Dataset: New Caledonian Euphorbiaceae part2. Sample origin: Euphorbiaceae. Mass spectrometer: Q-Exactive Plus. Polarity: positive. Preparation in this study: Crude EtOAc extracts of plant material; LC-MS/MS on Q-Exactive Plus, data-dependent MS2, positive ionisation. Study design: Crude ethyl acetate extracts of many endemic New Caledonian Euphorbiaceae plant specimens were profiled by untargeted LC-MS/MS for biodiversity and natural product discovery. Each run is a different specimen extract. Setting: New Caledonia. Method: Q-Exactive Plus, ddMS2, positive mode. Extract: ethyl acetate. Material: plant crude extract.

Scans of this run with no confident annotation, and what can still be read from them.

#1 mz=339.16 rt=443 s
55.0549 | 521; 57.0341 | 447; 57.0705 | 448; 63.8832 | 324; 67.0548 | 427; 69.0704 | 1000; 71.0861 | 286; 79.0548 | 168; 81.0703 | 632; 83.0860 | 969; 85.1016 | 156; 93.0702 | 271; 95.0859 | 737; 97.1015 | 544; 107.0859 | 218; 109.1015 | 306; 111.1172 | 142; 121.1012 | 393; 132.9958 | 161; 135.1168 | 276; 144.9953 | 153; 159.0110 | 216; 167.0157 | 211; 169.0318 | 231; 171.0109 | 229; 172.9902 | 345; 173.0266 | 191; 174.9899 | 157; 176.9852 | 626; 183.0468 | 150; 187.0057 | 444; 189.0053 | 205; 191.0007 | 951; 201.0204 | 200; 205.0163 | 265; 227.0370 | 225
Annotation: By mass alone: 135.1168 C10H15+, 121.1012 C9H13+, 111.1172 C8H15+, 109.1015 C8H13+, 107.0859 C8H11+, 97.1015 C7H13+, 95.0859 C7H11+, 93.0702 C7H9+, 85.1016 C6H13+, 83.0860 C6H11+, 81.0703 C6H9+, 79.0548 C6H7+, 71.0861 C5H11+, 69.0704 C5H9+, 67.0548 C5H7+, 57.0705 C4H9+, 57.0341 C3H5O+. Formula: undetermined. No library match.

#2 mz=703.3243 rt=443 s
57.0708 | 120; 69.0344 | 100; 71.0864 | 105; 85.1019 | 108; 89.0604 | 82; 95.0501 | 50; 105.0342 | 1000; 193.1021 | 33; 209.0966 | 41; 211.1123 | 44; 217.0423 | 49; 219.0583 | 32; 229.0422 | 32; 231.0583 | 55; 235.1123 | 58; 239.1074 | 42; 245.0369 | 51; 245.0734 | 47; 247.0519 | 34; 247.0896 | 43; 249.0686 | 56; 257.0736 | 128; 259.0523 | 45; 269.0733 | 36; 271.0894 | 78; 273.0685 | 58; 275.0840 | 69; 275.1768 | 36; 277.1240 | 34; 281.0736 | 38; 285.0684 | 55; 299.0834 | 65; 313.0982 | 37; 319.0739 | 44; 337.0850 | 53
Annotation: By mass alone: 89.0604 C4H9O2+, 85.1019 C6H13+. Formula: undetermined. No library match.

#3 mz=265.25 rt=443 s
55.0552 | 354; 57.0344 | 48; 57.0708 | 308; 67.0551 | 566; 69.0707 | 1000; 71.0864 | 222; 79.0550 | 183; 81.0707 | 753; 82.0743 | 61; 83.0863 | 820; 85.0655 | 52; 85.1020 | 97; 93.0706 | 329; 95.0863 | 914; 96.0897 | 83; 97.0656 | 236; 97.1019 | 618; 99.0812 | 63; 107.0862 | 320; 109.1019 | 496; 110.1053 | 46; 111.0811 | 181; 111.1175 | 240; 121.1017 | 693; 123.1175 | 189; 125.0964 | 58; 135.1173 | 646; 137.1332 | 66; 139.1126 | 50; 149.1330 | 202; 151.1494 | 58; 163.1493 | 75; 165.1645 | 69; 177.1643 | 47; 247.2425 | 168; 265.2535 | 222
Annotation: Formula: undetermined. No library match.

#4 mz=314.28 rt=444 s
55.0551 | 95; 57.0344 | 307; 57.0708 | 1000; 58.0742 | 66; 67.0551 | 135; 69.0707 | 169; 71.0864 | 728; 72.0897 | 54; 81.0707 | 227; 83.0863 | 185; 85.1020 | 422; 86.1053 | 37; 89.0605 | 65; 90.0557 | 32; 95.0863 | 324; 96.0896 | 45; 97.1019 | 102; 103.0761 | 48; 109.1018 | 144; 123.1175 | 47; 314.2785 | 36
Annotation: By mass alone: 109.1018 C8H13+, 97.1019 C7H13+, 95.0863 C7H11+, 89.0605 C4H9O2+. Formula: undetermined. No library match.

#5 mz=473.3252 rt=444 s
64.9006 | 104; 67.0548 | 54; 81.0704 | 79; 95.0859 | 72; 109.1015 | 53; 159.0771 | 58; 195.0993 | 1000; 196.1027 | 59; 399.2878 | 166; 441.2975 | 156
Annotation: By mass alone: 159.0771 C6H11N2O3+, 109.1015 C8H13+, 95.0859 C7H11+, 81.0704 C6H9+, 67.0548 C5H7+. Formula: undetermined. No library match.

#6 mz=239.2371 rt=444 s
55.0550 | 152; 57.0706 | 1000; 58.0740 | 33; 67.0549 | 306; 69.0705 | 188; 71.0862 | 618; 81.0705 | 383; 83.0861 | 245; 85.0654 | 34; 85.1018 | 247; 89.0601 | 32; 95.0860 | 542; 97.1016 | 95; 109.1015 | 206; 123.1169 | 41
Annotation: By mass alone: 109.1015 C8H13+, 97.1016 C7H13+, 95.0860 C7H11+, 85.1018 C6H13+, 83.0861 C6H11+, 81.0705 C6H9+, 71.0862 C5H11+, 69.0705 C5H9+, 67.0549 C5H7+. Formula: undetermined. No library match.

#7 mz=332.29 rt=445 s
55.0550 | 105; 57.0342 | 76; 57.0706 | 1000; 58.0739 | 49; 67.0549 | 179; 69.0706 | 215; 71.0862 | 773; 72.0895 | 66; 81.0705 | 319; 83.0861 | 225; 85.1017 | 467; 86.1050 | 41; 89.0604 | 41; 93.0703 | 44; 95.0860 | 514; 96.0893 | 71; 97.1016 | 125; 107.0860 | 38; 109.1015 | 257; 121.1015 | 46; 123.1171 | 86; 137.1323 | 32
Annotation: By mass alone: 123.1171 C9H15+, 109.1015 C8H13+, 97.1016 C7H13+, 95.0860 C7H11+, 85.1017 C6H13+, 83.0861 C6H11+, 81.0705 C6H9+, 71.0862 C5H11+, 69.0706 C5H9+, 67.0549 C5H7+. Formula: undetermined. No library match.

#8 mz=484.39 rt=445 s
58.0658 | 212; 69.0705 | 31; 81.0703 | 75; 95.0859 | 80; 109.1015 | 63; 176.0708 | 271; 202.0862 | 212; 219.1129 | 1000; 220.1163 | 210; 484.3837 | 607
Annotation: By mass alone: 109.1015 C8H13+, 95.0859 C7H11+, 81.0703 C6H9+. Formula: undetermined. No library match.

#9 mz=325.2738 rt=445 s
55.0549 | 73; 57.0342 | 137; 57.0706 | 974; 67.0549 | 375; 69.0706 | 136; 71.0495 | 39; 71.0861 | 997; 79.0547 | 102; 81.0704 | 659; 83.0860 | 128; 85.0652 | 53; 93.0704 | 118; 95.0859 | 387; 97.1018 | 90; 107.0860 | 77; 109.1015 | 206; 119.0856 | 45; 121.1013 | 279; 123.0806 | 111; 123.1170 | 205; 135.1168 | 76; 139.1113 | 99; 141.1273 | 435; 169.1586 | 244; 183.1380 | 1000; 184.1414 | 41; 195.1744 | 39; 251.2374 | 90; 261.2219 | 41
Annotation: By mass alone: 141.1273 C9H17O+, 135.1168 C10H15+, 123.1170 C9H15+, 123.0806 C8H11O+, 121.1013 C9H13+, 109.1015 C8H13+, 107.0860 C8H11+, 97.1018 C7H13+, 95.0859 C7H11+, 93.0704 C7H9+, 85.0652 C5H9O+, 83.0860 C6H11+, 81.0704 C6H9+, 79.0547 C6H7+, 71.0861 C5H11+, 69.0706 C5H9+, 67.0549 C5H7+, 57.0342 C3H5O+, 55.0549 C4H7+. Formula: undetermined. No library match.

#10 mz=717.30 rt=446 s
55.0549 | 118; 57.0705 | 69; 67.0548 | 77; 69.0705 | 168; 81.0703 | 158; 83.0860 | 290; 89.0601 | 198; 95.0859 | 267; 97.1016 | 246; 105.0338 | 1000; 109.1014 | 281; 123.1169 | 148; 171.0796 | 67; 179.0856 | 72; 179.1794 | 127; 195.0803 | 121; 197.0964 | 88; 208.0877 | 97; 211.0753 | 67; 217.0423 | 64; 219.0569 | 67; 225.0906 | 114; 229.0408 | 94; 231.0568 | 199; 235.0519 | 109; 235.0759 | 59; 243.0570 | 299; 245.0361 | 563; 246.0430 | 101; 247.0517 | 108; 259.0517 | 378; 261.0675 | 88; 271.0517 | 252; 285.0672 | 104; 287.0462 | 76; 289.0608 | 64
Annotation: By mass alone: 123.1169 C9H15+, 109.1014 C8H13+, 97.1016 C7H13+, 95.0859 C7H11+, 89.0601 C4H9O2+, 83.0860 C6H11+, 81.0703 C6H9+, 69.0705 C5H9+, 67.0548 C5H7+, 57.0705 C4H9+, 55.0549 C4H7+. Often a marker: 89.0601 (polyethylene glycol unit); isomers are possible. Formula: undetermined. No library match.

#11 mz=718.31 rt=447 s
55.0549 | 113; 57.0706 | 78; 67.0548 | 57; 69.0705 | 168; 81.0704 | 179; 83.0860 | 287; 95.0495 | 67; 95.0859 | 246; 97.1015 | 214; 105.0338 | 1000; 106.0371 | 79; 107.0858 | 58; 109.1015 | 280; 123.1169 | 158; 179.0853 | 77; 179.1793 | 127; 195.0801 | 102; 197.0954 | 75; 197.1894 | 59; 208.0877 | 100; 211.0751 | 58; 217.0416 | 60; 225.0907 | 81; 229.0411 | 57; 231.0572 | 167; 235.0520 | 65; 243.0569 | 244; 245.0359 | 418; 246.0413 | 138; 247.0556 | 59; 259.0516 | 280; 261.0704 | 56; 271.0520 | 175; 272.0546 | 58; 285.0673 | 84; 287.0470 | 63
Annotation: By mass alone: 123.1169 C9H15+, 109.1015 C8H13+, 107.0858 C8H11+, 97.1015 C7H13+, 95.0859 C7H11+, 95.0495 C6H7O+, 83.0860 C6H11+, 81.0704 C6H9+, 69.0705 C5H9+, 67.0548 C5H7+, 57.0706 C4H9+, 55.0549 C4H7+. Formula: undetermined. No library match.

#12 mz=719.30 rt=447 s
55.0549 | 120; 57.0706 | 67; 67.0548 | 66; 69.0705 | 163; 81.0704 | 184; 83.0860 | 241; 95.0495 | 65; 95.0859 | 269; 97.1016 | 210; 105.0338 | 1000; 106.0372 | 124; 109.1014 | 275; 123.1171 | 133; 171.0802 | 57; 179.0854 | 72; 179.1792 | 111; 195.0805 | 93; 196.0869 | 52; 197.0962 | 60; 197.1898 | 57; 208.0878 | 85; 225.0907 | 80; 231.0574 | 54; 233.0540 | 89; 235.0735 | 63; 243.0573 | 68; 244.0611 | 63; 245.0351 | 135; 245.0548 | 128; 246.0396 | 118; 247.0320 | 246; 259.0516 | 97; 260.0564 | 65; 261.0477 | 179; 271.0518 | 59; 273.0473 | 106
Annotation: By mass alone: 123.1171 C9H15+, 109.1014 C8H13+, 97.1016 C7H13+, 95.0859 C7H11+, 95.0495 C6H7O+, 83.0860 C6H11+, 81.0704 C6H9+, 69.0705 C5H9+, 67.0548 C5H7+. Formula: undetermined. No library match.

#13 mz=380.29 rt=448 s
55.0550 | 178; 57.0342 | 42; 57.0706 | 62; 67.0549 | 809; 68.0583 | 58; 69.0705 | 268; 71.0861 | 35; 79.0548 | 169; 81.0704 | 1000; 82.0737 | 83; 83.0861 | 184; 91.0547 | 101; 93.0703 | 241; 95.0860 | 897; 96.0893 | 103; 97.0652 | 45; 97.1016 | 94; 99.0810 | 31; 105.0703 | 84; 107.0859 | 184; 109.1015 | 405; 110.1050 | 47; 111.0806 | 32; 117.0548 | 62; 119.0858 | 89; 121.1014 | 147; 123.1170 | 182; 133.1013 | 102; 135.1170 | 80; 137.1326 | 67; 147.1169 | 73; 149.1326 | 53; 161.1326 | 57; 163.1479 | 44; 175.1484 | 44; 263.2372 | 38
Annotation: By mass alone: 161.1326 C12H17+, 149.1326 C11H17+, 147.1169 C11H15+, 137.1326 C10H17+, 135.1170 C10H15+, 133.1013 C10H13+, 123.1170 C9H15+, 121.1014 C9H13+, 119.0858 C9H11+, 117.0548 C5H9O3+, 109.1015 C8H13+, 107.0859 C8H11+, 105.0703 C8H9+, 97.1016 C7H13+, 95.0860 C7H11+, 93.0703 C7H9+, 91.0547 C7H7+, 83.0861 C6H11+, 81.0704 C6H9+, 79.0548 C6H7+, 69.0705 C5H9+, 67.0549 C5H7+. Formula: undetermined. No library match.

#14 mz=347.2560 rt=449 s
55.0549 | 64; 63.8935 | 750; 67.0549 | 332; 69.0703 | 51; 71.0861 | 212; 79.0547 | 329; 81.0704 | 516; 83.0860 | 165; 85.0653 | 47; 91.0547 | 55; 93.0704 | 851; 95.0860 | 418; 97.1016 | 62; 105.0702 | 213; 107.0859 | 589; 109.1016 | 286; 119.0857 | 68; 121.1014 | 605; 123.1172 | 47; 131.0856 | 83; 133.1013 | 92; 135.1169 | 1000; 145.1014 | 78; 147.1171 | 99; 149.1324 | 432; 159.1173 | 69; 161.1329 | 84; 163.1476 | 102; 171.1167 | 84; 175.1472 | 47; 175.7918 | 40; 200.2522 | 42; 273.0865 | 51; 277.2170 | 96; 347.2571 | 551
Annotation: By mass alone: 171.1167 C13H15+, 149.1324 C11H17+, 147.1171 C11H15+, 145.1014 C11H13+, 135.1169 C10H15+, 133.1013 C10H13+, 131.0856 C10H11+, 121.1014 C9H13+, 119.0857 C9H11+, 109.1016 C8H13+, 107.0859 C8H11+, 105.0702 C8H9+, 97.1016 C7H13+, 95.0860 C7H11+, 93.0704 C7H9+, 91.0547 C7H7+, 83.0860 C6H11+, 81.0704 C6H9+, 79.0547 C6H7+, 71.0861 C5H11+, 69.0703 C5H9+, 67.0549 C5H7+. Formula: undetermined. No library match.

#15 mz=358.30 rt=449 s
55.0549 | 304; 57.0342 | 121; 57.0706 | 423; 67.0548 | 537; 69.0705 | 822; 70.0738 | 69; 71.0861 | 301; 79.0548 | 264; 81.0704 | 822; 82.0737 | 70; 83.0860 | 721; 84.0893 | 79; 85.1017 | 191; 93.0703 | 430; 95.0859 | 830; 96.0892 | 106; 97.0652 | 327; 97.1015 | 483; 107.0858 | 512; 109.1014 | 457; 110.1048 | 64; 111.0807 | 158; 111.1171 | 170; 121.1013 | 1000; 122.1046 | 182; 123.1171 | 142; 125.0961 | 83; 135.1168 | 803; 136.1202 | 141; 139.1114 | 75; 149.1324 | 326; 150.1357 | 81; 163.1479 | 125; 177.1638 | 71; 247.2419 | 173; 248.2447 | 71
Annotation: By mass alone: 149.1324 C11H17+, 135.1168 C10H15+, 125.0961 C8H13O+, 123.1171 C9H15+, 121.1013 C9H13+, 111.1171 C8H15+, 111.0807 C7H11O+, 109.1014 C8H13+, 107.0858 C8H11+, 97.1015 C7H13+, 97.0652 C6H9O+, 95.0859 C7H11+, 93.0703 C7H9+, 85.1017 C6H13+, 83.0860 C6H11+, 81.0704 C6H9+, 79.0548 C6H7+, 71.0861 C5H11+, 69.0705 C5H9+, 67.0548 C5H7+. Formula: undetermined. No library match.

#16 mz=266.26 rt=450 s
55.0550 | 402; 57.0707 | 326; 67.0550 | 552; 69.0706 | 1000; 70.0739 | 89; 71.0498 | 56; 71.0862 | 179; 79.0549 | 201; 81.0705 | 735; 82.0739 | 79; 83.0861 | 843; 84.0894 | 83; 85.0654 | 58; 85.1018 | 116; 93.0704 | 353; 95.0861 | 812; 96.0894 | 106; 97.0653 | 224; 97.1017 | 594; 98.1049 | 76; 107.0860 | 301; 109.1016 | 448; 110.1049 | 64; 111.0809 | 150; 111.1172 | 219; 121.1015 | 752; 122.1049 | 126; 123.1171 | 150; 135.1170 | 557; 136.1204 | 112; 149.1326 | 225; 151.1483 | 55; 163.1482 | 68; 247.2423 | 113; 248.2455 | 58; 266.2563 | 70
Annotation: By mass alone: 163.1482 C12H19+, 151.1483 C11H19+, 149.1326 C11H17+, 135.1170 C10H15+, 123.1171 C9H15+, 121.1015 C9H13+, 111.1172 C8H15+, 109.1016 C8H13+, 107.0860 C8H11+, 97.1017 C7H13+, 95.0861 C7H11+, 93.0704 C7H9+, 85.1018 C6H13+, 83.0861 C6H11+, 81.0705 C6H9+, 79.0549 C6H7+, 71.0862 C5H11+, 69.0706 C5H9+. Formula: undetermined. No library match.
